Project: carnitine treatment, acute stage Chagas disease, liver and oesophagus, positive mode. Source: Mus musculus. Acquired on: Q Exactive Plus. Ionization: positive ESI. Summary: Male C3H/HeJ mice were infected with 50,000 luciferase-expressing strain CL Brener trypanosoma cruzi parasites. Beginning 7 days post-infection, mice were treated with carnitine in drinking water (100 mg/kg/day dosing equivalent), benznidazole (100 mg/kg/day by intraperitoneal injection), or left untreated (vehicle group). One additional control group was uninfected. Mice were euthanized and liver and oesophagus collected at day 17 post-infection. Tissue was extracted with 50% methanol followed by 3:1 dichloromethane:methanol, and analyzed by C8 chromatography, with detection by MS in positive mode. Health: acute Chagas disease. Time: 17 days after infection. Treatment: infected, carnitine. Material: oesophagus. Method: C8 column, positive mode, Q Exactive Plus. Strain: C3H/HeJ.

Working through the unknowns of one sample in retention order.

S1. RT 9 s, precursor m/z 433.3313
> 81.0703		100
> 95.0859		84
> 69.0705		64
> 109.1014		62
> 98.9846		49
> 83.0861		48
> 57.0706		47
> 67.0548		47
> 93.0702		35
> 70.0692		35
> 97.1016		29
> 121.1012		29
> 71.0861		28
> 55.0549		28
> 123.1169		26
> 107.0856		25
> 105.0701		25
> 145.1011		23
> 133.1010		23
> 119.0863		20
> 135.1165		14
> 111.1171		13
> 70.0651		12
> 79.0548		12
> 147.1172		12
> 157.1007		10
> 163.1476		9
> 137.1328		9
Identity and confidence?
Small ions: 163.1476 C12H19+, 157.1007 C12H13+, 147.1172 C11H15+, 145.1011 C11H13+, 137.1328 C10H17+, 135.1165 C10H15+, 133.1010 C10H13+, 123.1169 C9H15+, 121.1012 C9H13+, 119.0863 C9H11+, 111.1171 C8H15+, 109.1014 C8H13+, 107.0856 C8H11+, 105.0701 C8H9+, 97.1016 C7H13+, 95.0859 C7H11+, 93.0702 C7H9+, 83.0861 C6H11+, 81.0703 C6H9+, 79.0548 C6H7+, 71.0861 C5H11+, 70.0651 C4H8N+, 69.0705 C5H9+, 67.0548 C5H7+, 57.0706 C4H9+, 55.0549 C4H7+. Formula: undetermined. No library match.

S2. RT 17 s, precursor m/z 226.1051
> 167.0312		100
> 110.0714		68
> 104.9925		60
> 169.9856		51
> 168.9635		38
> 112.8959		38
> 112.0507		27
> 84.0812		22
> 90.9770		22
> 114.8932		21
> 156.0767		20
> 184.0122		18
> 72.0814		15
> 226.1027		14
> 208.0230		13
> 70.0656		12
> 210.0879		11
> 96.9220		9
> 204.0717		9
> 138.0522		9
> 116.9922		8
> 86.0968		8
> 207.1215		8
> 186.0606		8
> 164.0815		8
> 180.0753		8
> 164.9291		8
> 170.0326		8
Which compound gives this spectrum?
Ion formula probably C9H17NNaO4+. Another ion of the same compound would help confirm this.

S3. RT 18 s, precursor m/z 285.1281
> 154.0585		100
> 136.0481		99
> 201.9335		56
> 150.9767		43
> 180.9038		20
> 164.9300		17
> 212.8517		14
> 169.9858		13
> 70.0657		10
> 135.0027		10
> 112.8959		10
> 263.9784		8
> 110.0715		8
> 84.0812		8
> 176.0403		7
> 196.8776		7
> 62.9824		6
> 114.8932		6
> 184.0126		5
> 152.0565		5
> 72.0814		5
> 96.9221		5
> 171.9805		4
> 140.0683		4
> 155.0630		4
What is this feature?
Small ions: 84.0812 C5H10N+, 70.0657 C4H8N+. Formula: undetermined. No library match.

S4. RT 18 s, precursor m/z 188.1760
> 84.0812		100 C5H10N+ (loss of C4H12N2O)
> 72.0813		81 C4H10N+ (piece *CCCCN)
> 147.0249		74
> 70.0657		51 C4H8N+ (loss of C5H14N2O)
> 130.0863		45
> 100.0760		45 C5H10NO+ (piece *CCCNC(C)=O)
> 184.0124		45
> 119.0302		39
> 60.0815		24 C3H10N+ (loss of C6H12N2O)
> 188.1757		23 C9H22N3O+ precursor
> 166.0017		21
> 171.1490		19 C9H19N2O+ (loss of NH3)
> 116.0707		16
> 161.0518		15
> 74.0718		13
> 101.0198		12
> 137.0406		10
> 129.0146		10
> 165.0354		9
> 144.1130		8 C6H14N3O+ (loss of C3H8)
> 148.0259		8
> 181.9968		7
> 170.0634		6
> 117.1022		6 C5H13N2O+ (piece *NCCCNC(C)=O)
> 114.0916		5 C6H12NO+ (loss of C3H10N2)
> 185.0134		5
> 179.0625		5
> 86.0967		4 C5H12N+ (loss of C4H10N2O)
What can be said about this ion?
Likely N1-Acetylspermidine, CC(=O)NCCCNCCCCN (C9H21N3O, [M+H]+). Likely class: Carboximidic acids and derivatives. This scan alone may not settle the call.
Ranked candidates for C9H21N3O [M+H]+: N1-Acetylspermidine, CC(=O)NCCCNCCCCN, p=0.73; N8-Acetylspermidine, CC(=O)NCCCCNCCCN, p=0.03; something else, p=0.24

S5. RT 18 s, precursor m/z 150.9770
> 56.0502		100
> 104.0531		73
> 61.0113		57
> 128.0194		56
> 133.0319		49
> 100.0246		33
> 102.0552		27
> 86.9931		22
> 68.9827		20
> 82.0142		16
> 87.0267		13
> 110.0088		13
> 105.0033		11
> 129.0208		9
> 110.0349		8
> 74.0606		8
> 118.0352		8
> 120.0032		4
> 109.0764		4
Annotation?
Formula: undetermined. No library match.

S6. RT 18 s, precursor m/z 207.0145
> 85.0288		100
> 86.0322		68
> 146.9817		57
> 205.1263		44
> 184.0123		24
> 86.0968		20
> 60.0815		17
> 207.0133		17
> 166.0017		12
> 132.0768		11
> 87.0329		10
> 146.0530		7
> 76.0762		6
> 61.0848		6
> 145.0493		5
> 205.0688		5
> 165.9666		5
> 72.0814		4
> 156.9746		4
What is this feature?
Formula: undetermined. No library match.

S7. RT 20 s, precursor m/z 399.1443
> 132.0767		100 C4H10N3O2+
> 250.0929		92 C10H12N5O3+ (loss of C5H11NO2S)
> 136.0617		79
> 97.0287		72 C5H5O2+
> 148.0036		46
> 90.0553		30 C3H8NO2+
> 102.0553		29 C4H8NO2+
> 298.0963		20 C11H16N5O3S+ (loss of C4H7NO2)
> 56.0502		15 C3H6N+
> 70.0657		13 C4H8N+
> 137.0458		12 C5H5N4O+
> 291.0158		12
> 133.0972		12 C5H13N2O2+
> 280.0915		12 C10H12N6O4+•
> 116.0705		10 C5H10NO2+
> 251.0960		10
> 180.9038		9
> 104.1072		8 C5H14NO+
> 184.0119		8
> 61.0113		7 C2H5S+
> 273.0038		7 C6H5N6O5S+ (loss of C9H18)
> 221.0177		6
> 74.0606		6 C3H8NO+
> 169.9858		6
> 185.9598		6 C4N3O4S+
> 196.8774		5
> 110.0714		5 C5H8N3+
> 69.0342		5 C4H5O+
Annotation?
Likely formula C15H23N6O5S ([M]+, ion C15H23N6O5S+). Likely class: 5'-deoxyribonucleosides.
Ranked candidates for C15H23N6O5S [M]+: S-adenosyl-L-methionine, C[S+](CCC(N)C(=O)O)CC1OC(n2cnc3c(N)ncnc32)C(O)C1O, p=0.30; C[S+](CCC(N)C(=O)O)C(O)C1OC(n2cnc3c(N)ncnc32)CC1O, p=0.04; something else, p=0.66

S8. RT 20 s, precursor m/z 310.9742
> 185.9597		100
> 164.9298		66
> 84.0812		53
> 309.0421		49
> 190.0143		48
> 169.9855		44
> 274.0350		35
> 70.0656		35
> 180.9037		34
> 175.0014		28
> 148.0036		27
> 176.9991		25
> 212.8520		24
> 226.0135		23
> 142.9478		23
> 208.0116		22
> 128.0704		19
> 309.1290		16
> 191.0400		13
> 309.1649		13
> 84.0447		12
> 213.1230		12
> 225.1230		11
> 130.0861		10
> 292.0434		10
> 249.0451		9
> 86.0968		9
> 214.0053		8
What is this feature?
Small ions: 86.0968 C5H12N+, 84.0812 C5H10N+, 84.0447 C4H6NO+, 70.0656 C4H8N+. Often a marker: 84.0812 (lysine or pipecolate immonium), 70.0656 (proline immonium); isomers are possible. Formula: undetermined. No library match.

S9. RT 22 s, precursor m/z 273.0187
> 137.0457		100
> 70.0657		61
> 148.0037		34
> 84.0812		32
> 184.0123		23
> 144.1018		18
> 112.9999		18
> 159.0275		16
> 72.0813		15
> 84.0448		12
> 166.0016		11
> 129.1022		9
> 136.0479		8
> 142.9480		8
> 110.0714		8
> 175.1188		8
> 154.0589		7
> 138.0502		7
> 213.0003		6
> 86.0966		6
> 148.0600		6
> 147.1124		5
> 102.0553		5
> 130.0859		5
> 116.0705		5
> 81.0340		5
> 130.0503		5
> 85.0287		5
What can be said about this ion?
Small ions: 84.0448 C4H6NO+, 72.0813 C4H10N+, 70.0657 C4H8N+. Often a marker: 70.0657 (proline immonium); isomers are possible. Formula: undetermined. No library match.

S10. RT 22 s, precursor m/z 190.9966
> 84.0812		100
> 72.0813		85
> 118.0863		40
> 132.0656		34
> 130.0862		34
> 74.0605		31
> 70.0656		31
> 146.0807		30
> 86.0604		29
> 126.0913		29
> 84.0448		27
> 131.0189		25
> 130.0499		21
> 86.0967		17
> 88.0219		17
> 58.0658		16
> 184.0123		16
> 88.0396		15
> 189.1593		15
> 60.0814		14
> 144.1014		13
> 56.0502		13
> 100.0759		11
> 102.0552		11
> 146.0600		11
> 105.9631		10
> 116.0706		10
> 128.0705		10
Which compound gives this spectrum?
Formula: undetermined. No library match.

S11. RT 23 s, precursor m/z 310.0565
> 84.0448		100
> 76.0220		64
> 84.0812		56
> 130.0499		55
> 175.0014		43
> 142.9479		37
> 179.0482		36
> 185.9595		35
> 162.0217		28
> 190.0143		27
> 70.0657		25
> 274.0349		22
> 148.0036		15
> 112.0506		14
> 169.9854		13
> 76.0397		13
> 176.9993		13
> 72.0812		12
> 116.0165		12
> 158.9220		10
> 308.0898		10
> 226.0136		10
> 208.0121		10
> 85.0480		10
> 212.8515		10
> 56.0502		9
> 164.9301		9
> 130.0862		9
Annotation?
Neutral losses: C6H10O5 to 148.0036. Small ions: 130.0499 C5H8NO3+, 112.0506 C4H6N3O+, 84.0812 C5H10N+, 84.0448 C4H6NO+, 76.0397 C2H6NO2+, 72.0812 C4H10N+, 70.0657 C4H8N+, 56.0502 C3H6N+. Often a marker: 84.0812 (lysine or pipecolate immonium), 84.0448 (glutamate or glutamine fragment), 70.0657 (proline immonium); isomers are possible. Formula candidates: C8H17NNaO8S+ (score 0.08, explains 77%). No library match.

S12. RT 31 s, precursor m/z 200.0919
> 70.0657		100 C4H8N+ (loss of C5H6O4)
> 84.0812		37 C5H10N+ (loss of C4H4O4)
> 72.0814		32 C4H10N+ (loss of C5H4O4)
> 86.0969		31 C5H12N+ (loss of C4H2O4)
> 198.1122		29
> 154.0861		26 C8H12NO2+ (loss of CH2O2)
> 84.0448		23 C4H6NO+ (loss of C5H8O3)
> 200.0895		21
> 182.1171		20
> 154.1588		18
> 69.0705		17 C5H9+ (loss of C4H5NO4)
> 126.0914		13 C7H12NO+ (loss of C2H2O3)
> 82.0656		13 C5H8N+ (loss of C4H6O4)
> 81.0340		13 C5H5O+ (loss of C4H9NO3)
> 127.0392		13 C6H7O3+ (loss of C3H7NO)
> 81.0704		12 C6H9+ (loss of C3H5NO4)
> 156.1019		12 C8H14NO2+ (loss of CO2)
> 163.0865		12
> 55.0549		12 C4H7+ (loss of C5H7NO4)
> 67.0548		12 C5H7+ (loss of C4H7NO4)
> 112.0760		12 C6H10NO+ (loss of C3H4O3)
> 86.0604		11 C4H8NO+ (loss of C5H6O3)
> 71.0498		11 C4H7O+ (loss of C5H7NO3)
> 140.0706		11 C7H10NO2+ (loss of C2H4O2)
> 110.0603		11 C6H8NO+ (loss of C3H6O3)
> 181.0976		10
> 121.0761		10
> 98.0603		9 C5H8NO+ (loss of C4H6O3)
What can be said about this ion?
Ion formula probably C9H14NO4+. This scan alone may not settle the call.

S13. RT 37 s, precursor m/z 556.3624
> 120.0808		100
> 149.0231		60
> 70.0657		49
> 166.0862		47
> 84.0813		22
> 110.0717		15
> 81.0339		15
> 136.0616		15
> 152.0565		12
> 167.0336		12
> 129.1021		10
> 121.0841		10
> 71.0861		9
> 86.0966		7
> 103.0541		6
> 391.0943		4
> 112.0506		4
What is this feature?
Small ions: 120.0808 C8H10N+, 103.0541 C8H7+, 86.0966 C5H12N+, 84.0813 C5H10N+, 81.0339 C5H5O+, 71.0861 C5H11+, 70.0657 C4H8N+. Often a marker: 120.0808 (phenylalanine immonium), 84.0813 (lysine or pipecolate immonium), 70.0657 (proline immonium); isomers are possible. Formula: undetermined. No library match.

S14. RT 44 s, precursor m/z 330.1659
> 116.0707		100 C5H10NO2+
> 70.0657		86 C4H8N+
> 72.0813		60 C4H10N+
> 84.0812		27 C5H10N+
> 86.0968		13 C5H12N+
> 129.1022		11 C6H13N2O+
> 215.1026		11 C9H15N2O4+ (loss of C5H9NO2)
> 231.0971		10 C9H15N2O5+ (loss of C5H9NO)
> 57.0706		9 C4H9+
> 187.1079		8 C8H15N2O3+ (loss of C6H9NO3)
> 169.0970		8 C8H13N2O2+ (loss of C6H11NO4)
> 55.0550		8 C4H7+
> 196.0603		7 C9H10NO4+ (loss of C5H14N2O2)
> 81.0703		7 C6H9+
> 95.0858		7 C7H11+
> 136.0617		7
> 71.0861		7 C5H11+
> 88.0397		6 C3H6NO2+
> 313.2730		6
> 91.0546		6 C7H7+
> 93.0703		6 C7H9+
> 67.0549		6 C5H7+
> 311.1298		6
> 84.0448		5 C4H6NO+
> 213.0864		5 C9H13N2O4+ (loss of C5H11NO2)
> 120.0808		5 C8H10N+
> 330.1643		5 C14H24N3O6+ precursor
> 105.0703		5 C8H9+
What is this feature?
[M+H]+ of C14H23N3O6; a weak lead is Val-Asp-Pro, CC(C)C(N)C(=O)NC(CC(=O)O)C(=O)N1CCCC1C(=O)O or something close to it. Likely class: Carboxylic acids and derivatives.
Ranked candidates for C14H23N3O6 [M+H]+: Val-Asp-Pro, CC(C)C(N)C(=O)NC(CC(=O)O)C(=O)N1CCCC1C(=O)O, p=0.57; something else, p=0.43

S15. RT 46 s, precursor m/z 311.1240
> 70.0657		100 C4H8N+
> 136.0757		36 C8H10NO+ (loss of C6H9NO5)
> 213.1232		36 C10H17N2O3+ (loss of C4H2O3)
> 182.0812		34 C9H12NO3+ (loss of C5H7NO3)
> 84.0448		29 C4H6NO+
> 165.0546		26 C9H9O3+ (loss of C5H10N2O3)
> 91.0546		21 C7H7+
> 84.0812		19 C5H10N+
> 123.0441		18 C7H7O2+ (loss of C7H12N2O4)
> 180.0880		14 C6H14NO5+ (loss of C8H5NO)
> 110.0715		14
> 116.0708		13 C5H10NO2+ (loss of C9H9NO4)
> 98.0604		12 C5H8NO+
> 72.0814		11 C4H10N+
> 119.0491		11 C8H7O+ (loss of C6H12N2O5)
> 81.0704		11 C6H9+
> 67.0549		10 C5H7+
> 57.0706		9 C4H9+
> 147.0438		9 C9H7O2+ (loss of C5H12N2O4)
> 55.0550		9 C4H7+
> 120.0809		8 C8H10N+ (loss of C6H9NO6)
> 86.0968		8 C5H12N+
> 126.0551		8 C6H8NO2+ (loss of C8H11NO4)
> 311.1261		8 C14H19N2O6+ precursor
> 71.0861		8 C5H11+
> 95.0860		8 C7H11+
> 79.0546		7 C6H7+
> 69.0705		7 C5H9+
What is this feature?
[M+H]+ of C14H18N2O6; a weak lead is alpha-Glutamyl-Tyrosine, NC(CCC(=O)O)C(=O)NC(Cc1ccc(O)cc1)C(=O)O or something close to it.
Ranked candidates for C14H18N2O6 [M+H]+: Glutamyltyrosine, NC(CCC(=O)NC(Cc1ccc(O)cc1)C(=O)O)C(=O)O, p=0.25; alpha-Glutamyl-Tyrosine, NC(CCC(=O)O)C(=O)NC(Cc1ccc(O)cc1)C(=O)O, p=0.06; something else, p=0.69

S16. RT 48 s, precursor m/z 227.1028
> 167.0814		100 C8H11N2O2+ (loss of C2H4O2)
> 70.0657		61 C4H8N+ (loss of C6H7NO4)
> 86.0969		50 C5H12N+ (loss of C5H3NO4)
> 172.9521		50
> 114.0664		39
> 84.0812		37 C5H10N+ (loss of C5H5NO4)
> 154.9414		35
> 110.0714		34
> 227.1029		33 C10H15N2O4+ precursor
> 84.0448		25 C4H6NO+ (loss of C6H9NO3)
> 67.0548		23 C5H7+ (loss of C5H8N2O4)
> 69.0704		21 C5H9+ (loss of C5H6N2O4)
> 116.0708		20 C5H10NO2+ (loss of C5H5NO2)
> 60.0451		19 C2H6NO+ (loss of C8H9NO3)
> 95.0859		18 C7H11+ (loss of C3H4N2O4)
> 81.0705		17 C6H9+ (loss of C4H6N2O4)
> 142.0863		17 C7H12NO2+ (loss of C3H3NO2)
> 113.9638		16
> 136.9312		16
> 156.0765		16
> 182.0965		16
> 83.0607		15 C4H7N2+ (loss of C6H8O4)
> 182.1296		14
> 56.9655		14
> 121.0762		14 C7H9N2+ (loss of C3H6O4)
> 72.0814		14 C4H10N+ (loss of C6H5NO4)
> 109.1015		14 C8H13+ (loss of C2H2N2O4)
> 57.0706		13 C4H9+ (loss of C6H6N2O4)
What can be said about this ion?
Ion formula probably C10H15N2O4+.

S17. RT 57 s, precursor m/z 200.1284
> 176.9809		100
> 200.1280		80 C10H18NO3+ precursor
> 70.0657		35 C4H8N+ (loss of C6H10O3)
> 86.0969		33 C5H12N+ (loss of C5H6O3)
> 182.1171		28 C10H16NO2+ (loss of H2O)
> 154.0860		26 C8H12NO2+ (loss of C2H6O)
> 84.0812		24 C5H10N+ (loss of C5H8O3)
> 69.0704		19 C5H9+ (loss of C5H9NO3)
> 172.9521		19
> 67.0548		18 C5H7+ (loss of C5H11NO3)
> 84.0448		17 C4H6NO+ (loss of C6H12O2)
> 81.0703		16 C6H9+ (loss of C4H9NO3)
> 56.9655		15
> 55.0550		15 C4H7+ (loss of C6H11NO3)
> 72.0813		14 C4H10N+ (loss of C6H8O3)
> 178.9686		14
> 71.0494		14 C4H7O+ (loss of C6H11NO2)
> 132.9694		14
> 81.0340		14 C5H5O+ (loss of C5H13NO2)
> 128.9509		14
> 57.0706		13 C4H9+ (loss of C6H9NO3)
> 127.0390		13 C6H7O3+ (loss of C4H11N)
> 194.9912		13
> 126.0914		12 C7H12NO+ (loss of C3H6O2)
> 74.0970		12 C4H12N+ (loss of C6H6O3)
> 156.1018		12 C8H14NO2+ (loss of C2H4O)
> 161.0020		12
> 93.0703		12 C7H9+ (loss of C3H9NO3)
What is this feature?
Ion formula probably C10H18NO3+.

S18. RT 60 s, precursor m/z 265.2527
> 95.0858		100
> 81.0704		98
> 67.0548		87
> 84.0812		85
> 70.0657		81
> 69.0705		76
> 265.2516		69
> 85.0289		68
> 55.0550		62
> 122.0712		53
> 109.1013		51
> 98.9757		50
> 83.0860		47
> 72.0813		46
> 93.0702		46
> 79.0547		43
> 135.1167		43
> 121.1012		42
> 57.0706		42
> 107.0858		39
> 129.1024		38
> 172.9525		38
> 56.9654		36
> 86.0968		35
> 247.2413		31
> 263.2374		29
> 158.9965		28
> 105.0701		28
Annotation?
Small ions: 135.1167 C10H15+, 121.1012 C9H13+, 109.1013 C8H13+, 107.0858 C8H11+, 95.0858 C7H11+, 93.0702 C7H9+, 83.0860 C6H11+, 81.0704 C6H9+, 79.0547 C6H7+, 69.0705 C5H9+, 67.0548 C5H7+, 57.0706 C4H9+, 55.0550 C4H7+. Formula: undetermined. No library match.

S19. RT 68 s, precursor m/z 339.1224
> 110.0714		100 C5H8N3+
> 84.0448		96 C4H6NO+
> 70.0657		87 C4H8N+
> 84.0812		78 C5H10N+
> 120.0809		75 C8H10N+
> 172.9521		54
> 154.9416		45
> 95.0858		43 C7H11+
> 81.0704		42 C6H9+
> 69.0705		41 C5H9+
> 55.0549		40 C4H7+
> 57.0706		40 C4H9+
> 177.1023		38 C10H13N2O+ (loss of C3H6N4O2S)
> 72.0813		37 C4H10N+
> 86.0966		37 C5H12N+
> 130.0494		36 C5H8NO3+
> 67.0548		34 C5H7+
> 83.0860		33 C6H11+
> 97.1017		32 C7H13+
> 129.1022		29 C6H13N2O+
> 127.0390		24 C6H7O3+
> 132.0809		23 C9H10N+
> 136.9313		21
> 71.0862		21 C5H11+
> 91.0548		21 C7H7+
> 109.1013		19 C8H13+
> 109.0286		12 C6H5O2+
> 295.9988		12
Annotation?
Ion formula probably C13H19N6O3S+. Another ion of the same compound would help confirm this.
